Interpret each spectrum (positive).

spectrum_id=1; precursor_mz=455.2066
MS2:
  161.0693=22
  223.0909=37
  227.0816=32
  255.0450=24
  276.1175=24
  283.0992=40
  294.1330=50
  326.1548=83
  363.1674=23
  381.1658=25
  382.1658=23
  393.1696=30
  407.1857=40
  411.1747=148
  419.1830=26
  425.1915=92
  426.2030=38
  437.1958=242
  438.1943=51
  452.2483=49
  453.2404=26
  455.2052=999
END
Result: Mass differences fit H2O to 437.1958, 2 H2O to 419.1830. RT 143 s.

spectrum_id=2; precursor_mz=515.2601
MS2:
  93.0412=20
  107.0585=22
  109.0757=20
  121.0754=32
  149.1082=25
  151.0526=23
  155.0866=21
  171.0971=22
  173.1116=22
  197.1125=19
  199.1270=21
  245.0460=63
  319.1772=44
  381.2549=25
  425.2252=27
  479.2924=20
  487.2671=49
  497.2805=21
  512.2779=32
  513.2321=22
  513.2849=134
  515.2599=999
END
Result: Low-mass fragments fit 121.0754 C7H9N2+, 109.0757 C6H9N2+. RT 283 s.

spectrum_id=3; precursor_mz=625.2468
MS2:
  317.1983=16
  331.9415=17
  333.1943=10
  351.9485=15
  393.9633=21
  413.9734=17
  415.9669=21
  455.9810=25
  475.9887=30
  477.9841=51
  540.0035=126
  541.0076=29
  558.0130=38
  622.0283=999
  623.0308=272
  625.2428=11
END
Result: Tentative composition C30H41O14+. Much of the strong signal is not assigned to this ion. RT 291 s.

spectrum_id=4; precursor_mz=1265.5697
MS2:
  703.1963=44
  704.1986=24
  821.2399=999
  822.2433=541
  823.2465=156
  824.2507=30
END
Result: Tentative composition C58H81N12O20+. RT 320 s.

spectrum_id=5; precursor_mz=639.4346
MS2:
  86.0666=26
  100.0835=179
  146.0940=22
  172.1122=28
  214.1249=24
  228.1419=95
  285.2050=81 (C16H29O4+)
  286.2056=19
  299.2216=165
  300.2239=40
  327.2163=196
  328.2185=30
  331.2140=999
  332.2177=209
  333.2181=32
  395.2454=19
  440.3076=27
  458.3167=45
  611.4387=225 (C32H59N4O7+ (CO lost))
  612.4391=73
  613.4425=21
  639.4313=75 (precursor)
END
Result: Tentative composition C33H59N4O8+. RT 347 s.

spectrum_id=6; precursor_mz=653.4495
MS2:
  86.0668=169
  100.0835=715
  146.0940=100
  168.1149=103
  173.1143=99
  196.1155=158
  228.1419=488
  229.1457=119
  285.2049=539
  299.2190=156
  313.2375=889
  314.2395=145
  325.2061=115
  327.2166=261
  341.2350=633
  342.2346=123 (C26H30+•)
  357.1954=113 (C24H25N2O+)
  472.3312=107
  625.4517=999 (C33H61N4O7+ (CO lost))
  626.4536=463
  651.4332=192
  653.4414=358 (precursor)
END
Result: Ion C34H61N4O8+, likely [M+H]+ of C34H60N4O8; structure open. Likely class: Peptidomimetics. Another ion of the same compound would help confirm this. RT 354 s.

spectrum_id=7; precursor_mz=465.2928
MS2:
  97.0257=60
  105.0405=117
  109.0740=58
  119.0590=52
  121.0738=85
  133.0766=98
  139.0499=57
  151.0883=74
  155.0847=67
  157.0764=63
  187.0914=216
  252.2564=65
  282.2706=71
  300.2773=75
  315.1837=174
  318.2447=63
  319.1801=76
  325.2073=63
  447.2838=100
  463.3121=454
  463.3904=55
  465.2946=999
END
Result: Low-mass fragments fit 157.0764 C10H9N2+, 155.0847 C12H11+, 139.0499 C6H7N2O2+. RT 359 s.

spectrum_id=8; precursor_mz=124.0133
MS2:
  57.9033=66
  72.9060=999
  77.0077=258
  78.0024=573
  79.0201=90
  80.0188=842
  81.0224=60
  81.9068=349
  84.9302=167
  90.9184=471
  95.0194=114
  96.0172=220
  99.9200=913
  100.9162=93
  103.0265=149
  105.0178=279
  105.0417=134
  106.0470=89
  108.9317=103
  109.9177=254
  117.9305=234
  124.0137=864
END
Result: Mass differences fit CO to 96.0172. RT 577 s.

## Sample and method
Source: Clitopilus hobsonii
MS platform: impact HD
Study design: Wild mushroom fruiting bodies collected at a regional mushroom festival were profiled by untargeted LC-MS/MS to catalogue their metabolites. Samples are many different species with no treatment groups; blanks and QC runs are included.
This injection: material: mushroom fruiting body tissue; setting: wild collected, mushroom festival, rural; extract: methanol
Title: Mount Pisgah Mushrooms 2019 Samples
Tags: Mushrooms, Mount Pisgah
